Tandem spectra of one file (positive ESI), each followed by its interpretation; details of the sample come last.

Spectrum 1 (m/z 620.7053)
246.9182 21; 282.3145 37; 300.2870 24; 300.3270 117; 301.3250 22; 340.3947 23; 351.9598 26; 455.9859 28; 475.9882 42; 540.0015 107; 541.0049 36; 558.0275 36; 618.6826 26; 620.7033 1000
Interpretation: Reads as inorganic or metal-containing ion. This scan alone may not settle the call. (p = 0.78). Observed at 11.7 min.

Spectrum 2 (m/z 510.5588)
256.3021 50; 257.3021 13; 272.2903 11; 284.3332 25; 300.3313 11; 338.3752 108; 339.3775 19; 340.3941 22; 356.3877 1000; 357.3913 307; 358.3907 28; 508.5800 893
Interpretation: Tentative composition C34H72NO+. This scan alone may not settle the call. Observed at 11.6 min.

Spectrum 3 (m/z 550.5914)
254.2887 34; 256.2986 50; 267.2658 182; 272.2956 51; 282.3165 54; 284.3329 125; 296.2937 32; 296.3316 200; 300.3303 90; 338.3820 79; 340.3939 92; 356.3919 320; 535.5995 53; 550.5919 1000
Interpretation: Tentative composition C37H76NO+. This scan alone may not settle the call. Observed at 11.4 min.

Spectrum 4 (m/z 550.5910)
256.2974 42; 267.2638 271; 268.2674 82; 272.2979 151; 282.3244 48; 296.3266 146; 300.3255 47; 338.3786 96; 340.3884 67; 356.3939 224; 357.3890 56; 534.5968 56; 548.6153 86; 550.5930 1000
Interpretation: Tentative composition C37H76NO+. This scan alone may not settle the call. Observed at 11.3 min.

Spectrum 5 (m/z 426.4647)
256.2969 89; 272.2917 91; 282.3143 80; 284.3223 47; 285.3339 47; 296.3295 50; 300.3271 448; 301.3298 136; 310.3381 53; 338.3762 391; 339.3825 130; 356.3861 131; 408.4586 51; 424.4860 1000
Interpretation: Tentative composition C28H60NO+. This scan alone may not settle the call. Observed at 11.4 min.

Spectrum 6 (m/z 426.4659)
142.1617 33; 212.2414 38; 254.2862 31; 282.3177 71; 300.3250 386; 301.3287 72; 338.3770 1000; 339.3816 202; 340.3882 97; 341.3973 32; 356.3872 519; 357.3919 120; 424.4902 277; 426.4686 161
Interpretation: Tentative composition C28H60NO+. This scan alone may not settle the call. (p = 0.79). Observed at 11.6 min.
Assigned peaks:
  m/z 426.4686 precursor
  m/z 338.3770 C23H48N+ (C5H12O lost)
  m/z 300.3250 C19H42NO+
  m/z 282.3177 C19H40N+

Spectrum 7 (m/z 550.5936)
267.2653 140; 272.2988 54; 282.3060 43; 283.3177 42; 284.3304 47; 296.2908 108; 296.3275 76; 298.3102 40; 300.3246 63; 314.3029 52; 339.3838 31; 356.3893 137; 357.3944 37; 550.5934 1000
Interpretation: Tentative composition C37H76NO+. This scan alone may not settle the call. Observed at 11.6 min.

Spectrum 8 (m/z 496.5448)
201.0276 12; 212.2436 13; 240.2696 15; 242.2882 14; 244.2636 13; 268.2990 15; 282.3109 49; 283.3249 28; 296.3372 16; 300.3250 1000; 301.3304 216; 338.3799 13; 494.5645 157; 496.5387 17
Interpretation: Composition C33H70NO+; not identified further. Observed at 11.6 min.

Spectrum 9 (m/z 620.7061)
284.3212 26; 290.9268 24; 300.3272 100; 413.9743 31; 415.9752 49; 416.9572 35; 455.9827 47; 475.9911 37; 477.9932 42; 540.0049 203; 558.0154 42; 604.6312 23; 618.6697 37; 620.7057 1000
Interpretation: Reads as inorganic or metal-containing ion. This scan alone may not settle the call. (p = 0.78). Observed at 11.2 min.

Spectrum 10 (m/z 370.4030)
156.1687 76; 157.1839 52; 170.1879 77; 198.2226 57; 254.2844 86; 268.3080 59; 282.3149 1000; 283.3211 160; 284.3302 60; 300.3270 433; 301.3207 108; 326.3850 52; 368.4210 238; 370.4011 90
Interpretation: Tentative composition C24H52NO+. This scan alone may not settle the call. (p = 0.76). Observed at 11.3 min.
Assigned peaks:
  m/z 370.4011 precursor
  m/z 300.3270 C19H42NO+ (C5H10 lost)
  m/z 284.3302 C19H42N+ (C5H10O lost)
  m/z 282.3149 C19H40N+ (C5H12O lost)
  m/z 254.2844 C17H36N+
  m/z 198.2226 C13H28N+

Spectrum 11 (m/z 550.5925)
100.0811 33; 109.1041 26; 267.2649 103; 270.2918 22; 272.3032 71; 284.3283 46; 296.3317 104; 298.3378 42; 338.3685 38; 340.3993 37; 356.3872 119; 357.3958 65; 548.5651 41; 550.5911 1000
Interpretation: Tentative composition C37H76NO+. This scan alone may not settle the call. Observed at 11.5 min.

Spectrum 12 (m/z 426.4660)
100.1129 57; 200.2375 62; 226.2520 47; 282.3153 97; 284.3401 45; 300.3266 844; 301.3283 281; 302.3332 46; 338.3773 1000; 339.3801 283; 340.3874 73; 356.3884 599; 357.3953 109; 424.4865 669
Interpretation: Tentative composition C28H60NO+. This scan alone may not settle the call. (p = 0.82). Observed at 11.5 min.
Assigned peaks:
  m/z 356.3884 C23H50NO+ (C5H10 lost)
  m/z 338.3773 C23H48N+ (C5H12O lost)
  m/z 300.3266 C19H42NO+
  m/z 282.3153 C19H40N+
  m/z 200.2375 C13H30N+
  m/z 100.1129 C6H14N+

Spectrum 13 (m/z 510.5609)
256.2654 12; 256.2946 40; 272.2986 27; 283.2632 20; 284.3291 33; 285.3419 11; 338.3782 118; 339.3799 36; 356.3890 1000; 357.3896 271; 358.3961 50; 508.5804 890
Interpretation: Tentative composition C34H72NO+. This scan alone may not settle the call. Observed at 11.6 min.

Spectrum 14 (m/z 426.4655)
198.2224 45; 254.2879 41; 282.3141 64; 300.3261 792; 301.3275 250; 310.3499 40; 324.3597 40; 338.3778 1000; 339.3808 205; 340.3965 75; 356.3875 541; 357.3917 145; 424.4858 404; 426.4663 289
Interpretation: Tentative composition C28H60NO+. This scan alone may not settle the call. (p = 0.81). Observed at 11.5 min.
Assigned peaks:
  m/z 426.4663 precursor
  m/z 356.3875 C23H50NO+ (C5H10 lost)
  m/z 340.3965 C23H50N+ (C5H10O lost)
  m/z 338.3778 C23H48N+ (C5H12O lost)
  m/z 300.3261 C19H42NO+
  m/z 198.2224 C13H28N+

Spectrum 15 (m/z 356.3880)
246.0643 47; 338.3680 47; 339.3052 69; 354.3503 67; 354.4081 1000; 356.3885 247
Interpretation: Tentative composition C23H50NO+. This scan alone may not settle the call. Much of the strong signal is not assigned to this ion. Observed at 11.7 min.

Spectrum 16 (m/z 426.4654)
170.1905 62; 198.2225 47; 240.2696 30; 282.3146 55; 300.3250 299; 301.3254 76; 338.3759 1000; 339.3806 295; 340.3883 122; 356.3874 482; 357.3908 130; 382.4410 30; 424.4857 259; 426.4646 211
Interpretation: Tentative composition C28H60NO+. This scan alone may not settle the call. Observed at 11.6 min.

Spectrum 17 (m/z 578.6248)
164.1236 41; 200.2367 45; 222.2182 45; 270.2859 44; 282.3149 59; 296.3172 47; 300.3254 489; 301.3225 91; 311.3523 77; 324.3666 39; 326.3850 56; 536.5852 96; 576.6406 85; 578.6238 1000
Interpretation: Tentative composition C39H80NO+. This scan alone may not settle the call. (p = 0.70). Observed at 11.8 min.
Assigned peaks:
  m/z 578.6238 precursor
  m/z 300.3254 C19H42NO+
  m/z 282.3149 C19H40N+
  m/z 200.2367 C13H30N+

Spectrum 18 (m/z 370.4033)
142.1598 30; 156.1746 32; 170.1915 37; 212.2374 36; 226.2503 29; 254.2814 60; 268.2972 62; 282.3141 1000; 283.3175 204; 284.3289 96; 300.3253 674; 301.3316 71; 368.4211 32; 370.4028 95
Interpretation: Tentative composition C24H52NO+. This scan alone may not settle the call. Observed at 11.3 min.

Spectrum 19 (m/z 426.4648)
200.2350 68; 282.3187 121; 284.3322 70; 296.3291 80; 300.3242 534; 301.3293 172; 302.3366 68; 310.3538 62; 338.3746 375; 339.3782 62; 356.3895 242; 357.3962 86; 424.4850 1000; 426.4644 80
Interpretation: Tentative composition C28H60NO+. This scan alone may not settle the call. Much of the strong signal is not assigned to this ion. Observed at 11.4 min.

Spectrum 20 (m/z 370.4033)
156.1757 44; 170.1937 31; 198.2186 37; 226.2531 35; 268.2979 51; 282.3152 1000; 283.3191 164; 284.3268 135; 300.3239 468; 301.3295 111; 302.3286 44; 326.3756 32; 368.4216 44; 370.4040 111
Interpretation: Tentative composition C24H52NO+. This scan alone may not settle the call. (p = 0.76). Observed at 11.3 min.
Assigned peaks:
  m/z 370.4040 precursor
  m/z 282.3152 C19H40N+ (C5H12O lost)
  m/z 156.1757 C10H22N+

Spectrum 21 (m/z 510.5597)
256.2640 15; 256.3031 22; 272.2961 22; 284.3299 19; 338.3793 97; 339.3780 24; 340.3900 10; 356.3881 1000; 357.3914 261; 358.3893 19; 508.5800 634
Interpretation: Tentative composition C34H72NO+. This scan alone may not settle the call. (p = 0.71). Observed at 11.6 min.
Assigned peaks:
  m/z 356.3881 C23H50NO+
  m/z 338.3793 C23H48N+

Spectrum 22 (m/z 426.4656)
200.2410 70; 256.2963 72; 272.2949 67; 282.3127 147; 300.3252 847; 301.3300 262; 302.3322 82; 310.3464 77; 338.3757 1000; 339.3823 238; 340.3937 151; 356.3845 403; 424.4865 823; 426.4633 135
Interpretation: Tentative composition C28H60NO+. This scan alone may not settle the call. Observed at 11.5 min.

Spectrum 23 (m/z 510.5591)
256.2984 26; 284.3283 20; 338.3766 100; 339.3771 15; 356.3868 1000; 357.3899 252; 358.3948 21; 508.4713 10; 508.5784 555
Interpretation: Tentative composition C34H72NO+. This scan alone may not settle the call. Observed at 11.8 min.

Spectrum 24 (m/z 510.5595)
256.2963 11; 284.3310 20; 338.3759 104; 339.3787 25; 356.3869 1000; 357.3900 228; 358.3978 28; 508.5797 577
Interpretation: Tentative composition C34H72NO+. This scan alone may not settle the call. Observed at 11.9 min.

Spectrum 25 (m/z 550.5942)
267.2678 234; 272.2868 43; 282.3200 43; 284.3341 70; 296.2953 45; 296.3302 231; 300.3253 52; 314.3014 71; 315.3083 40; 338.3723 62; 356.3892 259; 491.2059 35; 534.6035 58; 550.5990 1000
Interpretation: Ranked ion formulas (unconfirmed): C37H76NO+ (score 0.44, explains 45%). Observed at 11.6 min.

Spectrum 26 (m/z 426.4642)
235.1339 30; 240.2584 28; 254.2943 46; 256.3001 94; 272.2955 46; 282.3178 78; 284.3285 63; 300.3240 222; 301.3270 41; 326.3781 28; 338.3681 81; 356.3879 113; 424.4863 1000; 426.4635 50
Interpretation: Composition C28H60NO+; not identified further. This scan alone may not settle the call. Much of the strong signal is not assigned to this ion. Observed at 11.4 min.

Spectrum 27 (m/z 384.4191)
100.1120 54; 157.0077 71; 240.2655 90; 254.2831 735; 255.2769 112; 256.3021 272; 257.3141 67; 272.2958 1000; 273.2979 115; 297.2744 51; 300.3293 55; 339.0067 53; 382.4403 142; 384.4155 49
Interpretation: Composition C25H54NO+; not identified further. This scan alone may not settle the call. Observed at 11.7 min.

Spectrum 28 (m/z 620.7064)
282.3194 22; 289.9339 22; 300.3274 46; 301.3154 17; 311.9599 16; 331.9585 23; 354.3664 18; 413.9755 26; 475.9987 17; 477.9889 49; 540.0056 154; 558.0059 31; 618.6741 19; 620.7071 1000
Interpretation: Reads as inorganic or metal-containing ion. This scan alone may not settle the call. (p = 0.72). Observed at 11.7 min.

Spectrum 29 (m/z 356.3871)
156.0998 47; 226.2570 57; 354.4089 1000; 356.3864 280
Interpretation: Tentative composition C23H50NO+. This scan alone may not settle the call. Much of the strong signal is not assigned to this ion. Observed at 11.7 min.

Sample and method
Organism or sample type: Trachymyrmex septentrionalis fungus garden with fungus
Instrument: maXis
Sample: method: C18 reverse phase, ESI positive, maXis Q-TOF; material: fungus garden; extract: dichloromethane-methanol 2:1; strain: JKS1884
Project: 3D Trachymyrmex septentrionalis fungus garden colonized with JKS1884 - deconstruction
